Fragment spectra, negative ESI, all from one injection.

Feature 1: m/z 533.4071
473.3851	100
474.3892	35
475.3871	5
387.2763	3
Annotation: Tentative composition C29H57O8-. Another ion of the same compound would help confirm this. RT = 639 s.
Peak formulas, by exact mass: m/z 473.3851 C27H53O6- (C2H4O2 lost)

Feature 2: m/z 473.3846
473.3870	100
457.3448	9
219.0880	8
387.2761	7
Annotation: The ion is C27H53O6-. This scan alone may not settle the call. RT = 640 s.
Peak formulas, by exact mass: m/z 219.0880 C9H15O6-; m/z 387.2761 C21H39O6- (C6H14 lost); m/z 473.3870 C27H53O6- (precursor)

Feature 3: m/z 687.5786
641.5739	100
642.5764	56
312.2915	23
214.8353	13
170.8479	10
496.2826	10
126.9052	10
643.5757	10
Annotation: Tentative composition C40H79O8-. This scan alone may not settle the call. RT = 640 s

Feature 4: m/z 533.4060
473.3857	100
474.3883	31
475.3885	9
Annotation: Tentative composition C29H57O8-. Another ion of the same compound would help confirm this. RT = 640 s.
Peak formulas, by exact mass: m/z 473.3857 C27H53O6- (C2H4O2 lost)

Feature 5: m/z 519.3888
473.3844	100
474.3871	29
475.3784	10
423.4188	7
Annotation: Tentative composition C28H55O8-. This scan alone may not settle the call. RT = 640 s.
Peak formulas, by exact mass: m/z 473.3844 C27H53O6- (CH2O2 lost)

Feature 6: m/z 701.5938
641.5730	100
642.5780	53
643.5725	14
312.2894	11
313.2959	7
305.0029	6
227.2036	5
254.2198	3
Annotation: Tentative composition C41H81O8-. Another ion of the same compound would help confirm this. RT = 641 s.
Peak formulas, by exact mass: m/z 641.5730 C39H77O6- (C2H4O2 lost)

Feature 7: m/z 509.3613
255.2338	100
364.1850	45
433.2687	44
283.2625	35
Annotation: Tentative composition C27H54ClO6-. Another ion of the same compound would help confirm this. RT = 641 s

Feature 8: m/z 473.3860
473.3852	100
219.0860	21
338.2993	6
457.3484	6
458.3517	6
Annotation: The ion is C27H53O6-. This scan alone may not settle the call. RT = 642 s

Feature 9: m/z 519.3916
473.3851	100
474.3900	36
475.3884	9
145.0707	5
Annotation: Tentative composition C28H55O8-. This scan alone may not settle the call. RT = 643 s.
Peak formulas, by exact mass: m/z 473.3851 C27H53O6- (CH2O2 lost)

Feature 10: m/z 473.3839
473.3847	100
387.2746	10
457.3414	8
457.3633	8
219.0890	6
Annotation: The ion is C27H53O6-. This scan alone may not settle the call. RT = 644 s

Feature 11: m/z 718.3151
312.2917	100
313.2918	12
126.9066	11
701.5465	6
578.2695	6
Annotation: Tentative formulas, best first: C40H49NO9P- (73% of fragment height). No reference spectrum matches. RT = 646 s

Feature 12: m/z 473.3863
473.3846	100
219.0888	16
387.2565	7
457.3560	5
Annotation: The ion is C27H53O6-. This scan alone may not settle the call. RT = 646 s

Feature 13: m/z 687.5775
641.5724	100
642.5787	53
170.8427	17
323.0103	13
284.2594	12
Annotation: Tentative composition C40H79O8-. This scan alone may not settle the call. RT = 646 s.
Peak formulas, by exact mass: m/z 641.5724 C39H77O6- (CH2O2 lost)

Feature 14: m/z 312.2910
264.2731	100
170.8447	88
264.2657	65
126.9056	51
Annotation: Tentative composition C19H38NO2-. This scan alone may not settle the call. Much of the strong signal is not assigned to this ion. RT = 648 s

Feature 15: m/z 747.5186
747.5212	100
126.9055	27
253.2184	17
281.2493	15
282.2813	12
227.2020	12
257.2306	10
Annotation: Tentative composition C40H76O10P-. RT = 650 s

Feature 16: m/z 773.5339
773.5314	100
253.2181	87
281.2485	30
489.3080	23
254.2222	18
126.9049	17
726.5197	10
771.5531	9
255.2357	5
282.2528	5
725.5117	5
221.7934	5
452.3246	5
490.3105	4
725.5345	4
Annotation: C42H78O10P-; most likely C42H79O10P as [M-H]-. No structure assigned. Likely class: Glycerophospholipids. RT = 652 s.
Peak formulas, by exact mass: m/z 253.2181 C16H29O2-; m/z 281.2485 C18H33O2-; m/z 725.5117 C41H74O8P- (CH4O2 lost); m/z 726.5197 C41H75O8P-•; m/z 773.5314 C42H78O10P- (precursor)

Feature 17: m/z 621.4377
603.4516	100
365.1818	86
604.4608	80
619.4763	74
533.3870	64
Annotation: The ion is C36H61O8-. Much of the strong signal is not assigned to this ion. RT = 653 s

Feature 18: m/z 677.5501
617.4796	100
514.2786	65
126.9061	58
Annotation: Reads as inorganic or metal-containing ion. This scan alone may not settle the call. RT = 654 s

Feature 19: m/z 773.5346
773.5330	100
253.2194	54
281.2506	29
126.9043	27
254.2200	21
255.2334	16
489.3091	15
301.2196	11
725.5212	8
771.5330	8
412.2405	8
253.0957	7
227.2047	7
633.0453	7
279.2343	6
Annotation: The ion is C42H78O10P-. This scan alone may not settle the call. RT = 654 s

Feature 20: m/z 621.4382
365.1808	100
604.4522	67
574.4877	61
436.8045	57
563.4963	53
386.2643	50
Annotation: The ion is C36H61O8-. This scan alone may not settle the call. Much of the strong signal is not assigned to this ion. RT = 655 s

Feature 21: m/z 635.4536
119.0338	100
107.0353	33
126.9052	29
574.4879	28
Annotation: The ion is C37H63O8-. This scan alone may not settle the call. RT = 655 s

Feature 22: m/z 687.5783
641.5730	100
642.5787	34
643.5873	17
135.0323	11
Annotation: Reads as inorganic or metal-containing ion. RT = 659 s

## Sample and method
Source: Asparagopsis taxiformis
Instrument: Bruker timsTOF
Sample metadata: sampling year: 2022; time: Winter; material: gametophyte thalli; site: Bat galim; fractiontype: I'
Data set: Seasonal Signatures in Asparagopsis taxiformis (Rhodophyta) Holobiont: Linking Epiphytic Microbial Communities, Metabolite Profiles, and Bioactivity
